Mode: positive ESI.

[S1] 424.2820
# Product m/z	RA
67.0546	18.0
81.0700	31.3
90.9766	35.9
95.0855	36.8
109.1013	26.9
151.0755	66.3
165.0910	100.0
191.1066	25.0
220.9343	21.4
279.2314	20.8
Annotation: Best ion formula, uncertain: C20H43NO6P+. A better scan would help confirm this. Retention 319 s.
Peak formulas, by exact mass: m/z 279.2314 C18H31O2+ loss of C2H12NO4P | m/z 191.1066 C12H15O2+ | m/z 165.0910 C10H13O2+ | m/z 151.0755 C9H11O2+ | m/z 109.1013 C8H13+ | m/z 95.0855 C7H11+ | m/z 81.0700 C6H9+ | m/z 67.0546 C5H7+

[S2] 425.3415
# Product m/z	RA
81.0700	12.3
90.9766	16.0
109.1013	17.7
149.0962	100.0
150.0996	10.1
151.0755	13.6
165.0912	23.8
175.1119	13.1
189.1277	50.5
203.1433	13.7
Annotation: Tentatively alpha-Tocotrienol, CC(C)=CCCC(C)=CCCC(C)=CCCC1(C)CCc2c(C)c(O)c(C)c(C)c2O1 or a related isomer (C29H44O2, [M+H]+). Retention 322 s.
Peak formulas, by exact mass: m/z 203.1433 C14H19O+ | m/z 189.1277 C13H17O+ | m/z 175.1119 C12H15O+ | m/z 165.0912 C10H13O2+ | m/z 151.0755 C9H11O2+ | m/z 149.0962 C10H13O+ | m/z 109.1013 C8H13+ | m/z 81.0700 C6H9+
Structure candidates for C29H44O2 [M+H]+, most likely first: alpha-Tocotrienol, CC(C)=CCCC(C)=CCCC(C)=CCCC1(C)CCc2c(C)c(O)c(C)c(C)c2O1, p=0.42 | CC(=CCCC(C)=CCCC(C)=CCCC1(C)CCc2c(C)cc(C)c(C)c2O1)CO (in silico), p=0.10 | other, p=0.48

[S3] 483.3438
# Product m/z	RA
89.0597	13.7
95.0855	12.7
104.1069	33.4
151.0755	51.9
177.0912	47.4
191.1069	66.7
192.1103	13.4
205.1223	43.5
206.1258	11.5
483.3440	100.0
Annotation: C29H48NaO4+; most likely C29H48O4 as [M+Na]+. No structure assigned. Another ion of the same compound would help confirm this. Retention 323 s.
Peak formulas, by exact mass: m/z 483.3440 C29H48NaO4+ (precursor) | m/z 205.1223 C13H17O2+ | m/z 191.1069 C12H15O2+ | m/z 177.0912 C11H13O2+ | m/z 151.0755 C9H11O2+ | m/z 95.0855 C7H11+

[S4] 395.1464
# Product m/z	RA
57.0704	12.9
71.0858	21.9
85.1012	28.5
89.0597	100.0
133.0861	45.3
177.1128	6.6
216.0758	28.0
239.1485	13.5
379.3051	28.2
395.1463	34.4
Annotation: Best ion formula, uncertain: C21H24NaO6+. Retention 323 s.
Peak formulas, by exact mass: m/z 395.1463 C21H24NaO6+ (precursor) | m/z 216.0758 C11H13NaO3+• | m/z 85.1012 C6H13+ | m/z 71.0858 C5H11+ | m/z 57.0704 C4H9+

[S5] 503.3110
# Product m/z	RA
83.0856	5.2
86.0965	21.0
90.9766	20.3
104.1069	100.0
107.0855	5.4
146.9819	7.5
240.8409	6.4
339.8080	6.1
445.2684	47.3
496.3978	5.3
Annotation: By mass alone: 107.0855 C8H11+, 104.1069 C5H14NO+, 86.0965 C5H12N+, 83.0856 C6H11+. Often a marker: 104.1069 (choline), 86.0965 (leucine or isoleucine immonium); isomers are possible. Retention 324 s.

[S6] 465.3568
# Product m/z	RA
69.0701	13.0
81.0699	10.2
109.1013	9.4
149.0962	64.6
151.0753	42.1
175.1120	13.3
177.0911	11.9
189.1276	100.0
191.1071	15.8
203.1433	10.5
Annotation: Best ion formula, uncertain: C28H49O5+. Retention 325 s.
Peak formulas, by exact mass: m/z 203.1433 C14H19O+ | m/z 191.1071 C12H15O2+ | m/z 189.1276 C13H17O+ | m/z 177.0911 C11H13O2+ | m/z 175.1120 C12H15O+ | m/z 151.0753 C9H11O2+ | m/z 149.0962 C10H13O+ | m/z 109.1013 C8H13+ | m/z 81.0699 C6H9+ | m/z 69.0701 C5H9+

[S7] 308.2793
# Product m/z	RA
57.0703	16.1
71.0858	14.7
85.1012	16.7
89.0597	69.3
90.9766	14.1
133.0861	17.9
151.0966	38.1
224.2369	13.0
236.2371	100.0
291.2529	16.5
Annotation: Best ion formula, uncertain: C16H38NO4+. Retention 325 s.
Peak formulas, by exact mass: m/z 291.2529 C16H35O4+ loss of NH3 | m/z 236.2371 C16H30N+ loss of H8O4 | m/z 224.2369 C15H30N+ loss of CH8O4 | m/z 151.0966 C6H15O4+ loss of C10H23N | m/z 85.1012 C6H13+ | m/z 71.0858 C5H11+ | m/z 57.0703 C4H9+

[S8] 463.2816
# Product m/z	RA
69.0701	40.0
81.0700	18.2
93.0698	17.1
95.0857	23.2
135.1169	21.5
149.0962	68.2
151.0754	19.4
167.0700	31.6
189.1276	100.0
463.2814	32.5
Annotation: Candidate ion formulas, none certain: C23H44O7P+ (score 0.72, explains 100%); C28H40NaO4+ (score 0.10, explains 100%). The first would be C23H43O7P as [M+H]+. If C23H44O7P+: fragments: 189.1276 C13H17O+, 167.0700 C9H11O3+, 151.0754 C9H11O2+, 149.0962 C10H13O+, 135.1169 C10H15+, 95.0857 C7H11+, 93.0698 C7H9+, 81.0700 C6H9+, 69.0701 C5H9+. Retention 325 s.

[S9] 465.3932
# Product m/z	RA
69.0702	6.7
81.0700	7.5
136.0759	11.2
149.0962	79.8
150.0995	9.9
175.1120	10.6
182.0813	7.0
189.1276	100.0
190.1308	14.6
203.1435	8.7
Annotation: C29H53O4+; most likely C29H52O4 as [M+H]+. No structure assigned. Retention 326 s.
Peak formulas, by exact mass: m/z 203.1435 C14H19O+ | m/z 189.1276 C13H17O+ | m/z 175.1120 C12H15O+ | m/z 149.0962 C10H13O+ | m/z 81.0700 C6H9+ | m/z 69.0702 C5H9+

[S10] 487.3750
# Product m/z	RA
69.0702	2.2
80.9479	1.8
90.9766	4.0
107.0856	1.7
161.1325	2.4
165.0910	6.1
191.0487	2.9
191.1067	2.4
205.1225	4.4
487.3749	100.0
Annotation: C29H52NaO4+; most likely C29H52O4 as [M+Na]+. No structure assigned. Another ion of the same compound would help confirm this. Retention 327 s.
Peak formulas, by exact mass: m/z 487.3749 C29H52NaO4+ (precursor) | m/z 205.1225 C13H17O2+ | m/z 191.1067 C12H15O2+ | m/z 165.0910 C10H13O2+ | m/z 161.1325 C12H17+ | m/z 107.0856 C8H11+ | m/z 69.0702 C5H9+

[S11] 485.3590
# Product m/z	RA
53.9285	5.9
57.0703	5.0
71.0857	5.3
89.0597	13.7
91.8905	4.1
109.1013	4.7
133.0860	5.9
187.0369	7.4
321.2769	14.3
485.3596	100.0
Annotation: By mass alone: 133.0860 C6H13O3+, 109.1013 C8H13+, 89.0597 C4H9O2+, 71.0857 C5H11+, 57.0703 C4H9+. Often a marker: 133.0860 (polyethylene glycol unit), 89.0597 (polyethylene glycol unit); isomers are possible. Retention 329 s.

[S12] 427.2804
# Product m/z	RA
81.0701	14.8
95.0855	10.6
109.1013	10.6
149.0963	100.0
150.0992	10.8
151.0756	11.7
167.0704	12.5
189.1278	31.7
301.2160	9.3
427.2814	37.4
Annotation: By mass alone: 151.0756 C9H11O2+, 149.0963 C10H13O+, 109.1013 C8H13+, 95.0855 C7H11+, 81.0701 C6H9+. Retention 329 s.

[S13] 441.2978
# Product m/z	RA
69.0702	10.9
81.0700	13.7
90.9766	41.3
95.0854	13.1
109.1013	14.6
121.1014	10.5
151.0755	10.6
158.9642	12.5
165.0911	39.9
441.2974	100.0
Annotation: Best ion formula, uncertain: C26H42NaO4+. Retention 330 s.
Peak formulas, by exact mass: m/z 441.2974 C26H42NaO4+ (precursor) | m/z 165.0911 C10H13O2+ | m/z 151.0755 C9H11O2+ | m/z 121.1014 C9H13+ | m/z 109.1013 C8H13+ | m/z 95.0854 C7H11+ | m/z 81.0700 C6H9+ | m/z 69.0702 C5H9+
Structure candidates for C26H42O4 [M+Na]+, most likely first: 11'-Carboxy-alpha-chromanol, Cc1c(C)c2c(c(C)c1O)CCC(C)(CCCC(C)CCCC(C)CCC(=O)O)O2, p=0.29 | Cc1c(C)c2c(c(C)c1OCOCO)CCC(C)(C=CCC(C)CCCC(C)C)O2, p=0.11 | other, p=0.60

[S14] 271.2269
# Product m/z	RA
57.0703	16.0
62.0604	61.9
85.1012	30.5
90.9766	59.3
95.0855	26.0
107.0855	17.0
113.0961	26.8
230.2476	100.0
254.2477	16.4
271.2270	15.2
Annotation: Ion formula C16H31O3+; adduct and structure open. A better scan would help confirm this. Much of the strong signal is not assigned to this ion. Retention 332 s.

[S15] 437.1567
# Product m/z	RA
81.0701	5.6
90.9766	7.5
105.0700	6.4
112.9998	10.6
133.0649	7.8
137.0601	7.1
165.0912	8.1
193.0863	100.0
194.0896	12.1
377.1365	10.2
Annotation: Tentatively C=CCc1cc(OC)c(OC(C)C(OC(C)=O)c2ccc3c(c2)OCO3)c(OC)c1 (C23H26O7, [M+Na]+). Retention 334 s.
Peak formulas, by exact mass: m/z 377.1365 C21H22NaO5+ loss of C2H4O2 | m/z 193.0863 C11H13O3+ | m/z 165.0912 C10H13O2+ | m/z 137.0601 C8H9O2+ | m/z 133.0649 C9H9O+ | m/z 105.0700 C8H9+ | m/z 81.0701 C6H9+
Structure candidates for C23H26O7 [M+Na]+, most likely first: C=CCc1cc(OC)c(OC(C)C(OC(C)=O)c2ccc3c(c2)OCO3)c(OC)c1, p=0.68 | other, p=0.32

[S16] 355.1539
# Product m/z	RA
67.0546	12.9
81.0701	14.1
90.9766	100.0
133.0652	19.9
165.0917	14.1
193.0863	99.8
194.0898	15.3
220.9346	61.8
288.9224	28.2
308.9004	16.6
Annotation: Best ion formula, uncertain: C21H23O5+. Much of the strong signal is not assigned to this ion. Retention 334 s.

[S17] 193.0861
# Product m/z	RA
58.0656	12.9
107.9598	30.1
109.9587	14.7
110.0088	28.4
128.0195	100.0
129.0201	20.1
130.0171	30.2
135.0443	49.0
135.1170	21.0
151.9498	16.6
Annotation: Best ion formula, uncertain: C11H13O3+. Much of the strong signal is not assigned to this ion. Retention 334 s.

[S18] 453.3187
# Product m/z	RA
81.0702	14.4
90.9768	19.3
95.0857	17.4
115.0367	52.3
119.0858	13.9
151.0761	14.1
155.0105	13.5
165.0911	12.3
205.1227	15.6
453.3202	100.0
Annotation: Best ion formula, uncertain: C24H46NaO6+. Retention 334 s.
Peak formulas, by exact mass: m/z 453.3202 C24H46NaO6+ (precursor) | m/z 205.1227 C13H17O2+ | m/z 165.0911 C10H13O2+ | m/z 151.0761 C9H11O2+ | m/z 119.0858 C9H11+ | m/z 115.0367 C3H8NaO3+ | m/z 95.0857 C7H11+ | m/z 81.0702 C6H9+

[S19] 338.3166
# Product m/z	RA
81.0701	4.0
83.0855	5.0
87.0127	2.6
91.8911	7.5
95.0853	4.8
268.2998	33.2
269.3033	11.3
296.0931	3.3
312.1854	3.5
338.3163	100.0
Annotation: By mass alone: 95.0853 C7H11+, 83.0855 C6H11+, 81.0701 C6H9+. Retention 336 s.

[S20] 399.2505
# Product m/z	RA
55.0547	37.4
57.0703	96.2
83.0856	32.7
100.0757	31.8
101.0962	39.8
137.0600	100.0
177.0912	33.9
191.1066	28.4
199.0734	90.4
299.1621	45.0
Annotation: Tentatively Tri(butoxyethyl)phosphate, CCCCOCCOP(=O)(OCCOCCCC)OCCOCCCC (C18H39O7P, [M+H]+). Retention 337 s.
Peak formulas, by exact mass: m/z 299.1621 C12H28O6P+ loss of C6H12O | m/z 199.0734 C6H16O5P+ | m/z 191.1066 C12H15O2+ | m/z 177.0912 C11H13O2+ | m/z 137.0600 C8H9O2+ | m/z 101.0962 C6H13O+ | m/z 83.0856 C6H11+ | m/z 57.0703 C4H9+ | m/z 55.0547 C4H7+
Structure candidates for C18H39O7P [M+H]+, most likely first: Tri(butoxyethyl)phosphate, CCCCOCCOP(=O)(OCCOCCCC)OCCOCCCC, p=0.58 | tris[2-(2-methylpropoxy)ethyl] phosphate, CC(C)COCCOP(=O)(OCCOCC(C)C)OCCOCC(C)C, p=0.04 | other, p=0.38

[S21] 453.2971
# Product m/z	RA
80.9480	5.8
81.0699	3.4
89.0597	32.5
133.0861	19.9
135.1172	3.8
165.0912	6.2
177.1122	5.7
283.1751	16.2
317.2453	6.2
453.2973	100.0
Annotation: Best ion formula, uncertain: C27H42NaO4+. Another ion of the same compound would help confirm this. Retention 337 s.
Peak formulas, by exact mass: m/z 453.2973 C27H42NaO4+ (precursor) | m/z 317.2453 C19H34NaO2+ loss of C8H8O2 | m/z 165.0912 C10H13O2+ | m/z 135.1172 C10H15+ | m/z 81.0699 C6H9+

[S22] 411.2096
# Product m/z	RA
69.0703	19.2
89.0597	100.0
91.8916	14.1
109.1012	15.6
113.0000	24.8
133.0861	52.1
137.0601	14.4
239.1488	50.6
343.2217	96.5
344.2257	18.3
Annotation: By mass alone: 137.0601 C8H9O2+, 133.0861 C6H13O3+, 109.1012 C8H13+, 89.0597 C4H9O2+, 69.0703 C5H9+. Often a marker: 133.0861 (polyethylene glycol unit), 89.0597 (polyethylene glycol unit); isomers are possible. Retention 338 s.

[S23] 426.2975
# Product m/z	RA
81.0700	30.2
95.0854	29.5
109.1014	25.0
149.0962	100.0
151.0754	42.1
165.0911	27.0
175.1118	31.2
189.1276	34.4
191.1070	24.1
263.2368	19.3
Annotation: Best ion formula, uncertain: C20H45NO6P+. Another ion of the same compound would help confirm this. Retention 339 s.
Peak formulas, by exact mass: m/z 263.2368 C18H31O+ loss of C2H14NO5P | m/z 191.1070 C12H15O2+ | m/z 189.1276 C13H17O+ | m/z 175.1118 C12H15O+ | m/z 165.0911 C10H13O2+ | m/z 151.0754 C9H11O2+ | m/z 149.0962 C10H13O+ | m/z 109.1014 C8H13+ | m/z 95.0854 C7H11+ | m/z 81.0700 C6H9+

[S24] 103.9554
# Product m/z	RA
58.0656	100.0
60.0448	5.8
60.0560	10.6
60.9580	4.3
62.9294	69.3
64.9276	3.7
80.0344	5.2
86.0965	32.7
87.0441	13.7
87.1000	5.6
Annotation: No confident match or formula. Retention 343 s.

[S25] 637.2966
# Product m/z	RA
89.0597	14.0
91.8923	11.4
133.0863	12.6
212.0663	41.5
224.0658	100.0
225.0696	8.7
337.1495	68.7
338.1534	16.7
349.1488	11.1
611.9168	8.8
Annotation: By mass alone: 133.0863 C6H13O3+, 89.0597 C4H9O2+. Retention 344 s.

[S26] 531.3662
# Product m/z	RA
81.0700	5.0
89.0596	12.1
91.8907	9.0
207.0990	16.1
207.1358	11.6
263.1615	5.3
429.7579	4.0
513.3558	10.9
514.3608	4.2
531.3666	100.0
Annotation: C30H52NaO6+; most likely C30H52O6 as [M+Na]+. No structure assigned. Retention 346 s.
Peak formulas, by exact mass: m/z 531.3666 C30H52NaO6+ (precursor) | m/z 513.3558 C30H50NaO5+ loss of H2O | m/z 263.1615 C14H24NaO3+ | m/z 207.1358 C11H20NaO2+ | m/z 207.0990 C10H16NaO3+ | m/z 81.0700 C6H9+
Structure candidates for C30H52O6 [M+Na]+, most likely first: 2alpha,3beta,12alpha,21,24(R),25-Hexahydroxylanost-8-ene, CC(C)(O)C(O)CCC(CO)C1CCC2(C)C3=C(CC(O)C12C)C1(C)CC(O)C(O)C(C)(C)C1CC3, p=0.32 | other, p=0.68

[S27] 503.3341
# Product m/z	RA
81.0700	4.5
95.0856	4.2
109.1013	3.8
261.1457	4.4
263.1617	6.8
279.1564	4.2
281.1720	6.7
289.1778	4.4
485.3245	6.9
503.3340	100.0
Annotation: Best ion formula, uncertain: C28H48NaO6+. Retention 346 s.
Peak formulas, by exact mass: m/z 503.3340 C28H48NaO6+ (precursor) | m/z 485.3245 C28H46NaO5+ loss of H2O | m/z 289.1778 C16H26NaO3+ | m/z 281.1720 C14H26NaO4+ | m/z 279.1564 C14H24NaO4+ | m/z 263.1617 C14H24NaO3+ | m/z 261.1457 C14H22NaO3+ | m/z 109.1013 C8H13+ | m/z 95.0856 C7H11+ | m/z 81.0700 C6H9+

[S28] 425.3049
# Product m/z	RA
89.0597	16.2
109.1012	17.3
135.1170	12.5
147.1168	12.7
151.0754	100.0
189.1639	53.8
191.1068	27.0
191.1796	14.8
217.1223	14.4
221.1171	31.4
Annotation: Best ion formula, uncertain: C28H41O3+. Retention 347 s.
Peak formulas, by exact mass: m/z 221.1171 C13H17O3+ | m/z 217.1223 C14H17O2+ | m/z 191.1796 C14H23+ | m/z 191.1068 C12H15O2+ | m/z 189.1639 C14H21+ | m/z 151.0754 C9H11O2+ | m/z 147.1168 C11H15+ | m/z 135.1170 C10H15+ | m/z 109.1012 C8H13+

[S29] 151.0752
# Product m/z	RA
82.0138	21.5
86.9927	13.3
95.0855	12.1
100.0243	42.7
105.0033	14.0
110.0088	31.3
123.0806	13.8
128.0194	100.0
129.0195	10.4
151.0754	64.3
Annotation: Best ion formula, uncertain: C9H11O2+. Possibly formed in the source. Much of the strong signal is not assigned to this ion. Retention 347 s.

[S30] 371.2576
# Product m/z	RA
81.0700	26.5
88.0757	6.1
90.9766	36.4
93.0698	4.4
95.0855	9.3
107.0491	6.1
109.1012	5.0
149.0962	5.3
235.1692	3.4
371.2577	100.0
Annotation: Best ion formula, uncertain: C24H35O3+. Retention 348 s.
Peak formulas, by exact mass: m/z 371.2577 C24H35O3+ (precursor) | m/z 235.1692 C15H23O2+ loss of C9H12O | m/z 149.0962 C10H13O+ | m/z 109.1012 C8H13+ | m/z 107.0491 C7H7O+ | m/z 95.0855 C7H11+ | m/z 93.0698 C7H9+ | m/z 81.0700 C6H9+
Structure candidates, most likely first: 3-oxochola-4,6-dien-24-oate, CC(CCC(=O)O)C1CCC2C3C=CC4=CC(=O)CCC4(C)C3CCC12C as [M+H]+, p=0.13 | CC(CCC(=O)O)C1CCC2C3C(=O)C=C4C=CCCC4(C)C3CCC12C as [M+H]+ (in silico), p=0.06 | CC12CCC(O)CC1=CC(=O)C1C2CCC2(C)C1CC(O)C2C1=CCCC1 as [M+H]+, p=0.04 | 3beta-Hydroxy-7-oxochol-5-en-24-oic Acid, CC(CCC(=O)O)C1CCC2C3C(=O)C=C4CC(O)CCC4(C)C3CCC12C as [M+H-H2O]+, p=0.04 | other, p=0.73

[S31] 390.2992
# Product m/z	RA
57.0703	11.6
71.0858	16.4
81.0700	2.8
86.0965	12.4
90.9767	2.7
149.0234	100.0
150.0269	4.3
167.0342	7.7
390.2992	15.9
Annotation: Best ion formula, uncertain: C24H40NO3+. Likely class: Benzene and substituted derivatives. Retention 349 s.
Peak formulas, by exact mass: m/z 390.2992 C24H40NO3+ (precursor) | m/z 149.0234 C8H5O3+ | m/z 86.0965 C5H12N+ | m/z 71.0858 C5H11+ | m/z 57.0703 C4H9+

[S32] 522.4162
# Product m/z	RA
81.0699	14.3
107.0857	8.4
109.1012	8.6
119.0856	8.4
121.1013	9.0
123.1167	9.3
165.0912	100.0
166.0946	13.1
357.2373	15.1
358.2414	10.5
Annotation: Candidate ion formulas, none certain: C31H56NO5+ (score 0.53, explains 80%). If C31H56NO5+: assigned ions: 165.0912 C10H13O2+, 123.1167 C9H15+, 121.1013 C9H13+, 119.0856 C9H11+, 109.1012 C8H13+, 107.0857 C8H11+, 81.0699 C6H9+. Retention 353 s.

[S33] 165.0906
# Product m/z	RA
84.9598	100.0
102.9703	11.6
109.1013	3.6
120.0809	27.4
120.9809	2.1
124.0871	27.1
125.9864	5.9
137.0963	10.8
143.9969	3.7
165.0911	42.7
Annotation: Mass differences fit CO to 137.0963. By mass alone: 137.0963 C9H13O+, 124.0871 C6H10N3+, 120.0809 C8H10N+. Often a marker: 120.0809 (phenylalanine immonium); isomers are possible. Retention 354 s.

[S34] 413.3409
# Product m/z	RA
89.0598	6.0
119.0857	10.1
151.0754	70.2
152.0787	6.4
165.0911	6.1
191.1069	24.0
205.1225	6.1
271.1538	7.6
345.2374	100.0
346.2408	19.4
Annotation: C28H45O2+; most likely C28H44O2 as [M+H]+. No structure assigned. Much of the strong signal is not assigned to this ion. Retention 355 s.

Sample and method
Sample origin: Homo sapiens
Mass spectrometer: Q Exactive
Preparation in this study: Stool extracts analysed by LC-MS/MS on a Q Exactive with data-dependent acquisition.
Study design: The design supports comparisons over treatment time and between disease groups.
Sample: time: week 3; clinical group: Crohn's disease; material: feces
Data set: Untargeted Metabolomics Samples UCSD
